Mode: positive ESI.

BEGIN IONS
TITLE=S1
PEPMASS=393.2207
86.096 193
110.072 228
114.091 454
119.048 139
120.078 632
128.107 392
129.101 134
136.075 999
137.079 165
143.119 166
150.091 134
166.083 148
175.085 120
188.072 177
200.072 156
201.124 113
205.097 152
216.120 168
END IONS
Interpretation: By mass alone: 150.091 C9H12NO+, 128.107 C7H14NO+, 114.091 C6H12NO+, 86.096 C5H12N+. Often a marker: 86.096 (leucine or isoleucine immonium); isomers are possible. Formula: undetermined. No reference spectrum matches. Retention 117 s.

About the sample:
Sample origin: Mus musculus
MS platform: impact
Sample: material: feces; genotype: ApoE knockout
Title: ApoE-Knockout Mice Hypoxia Antibiotics
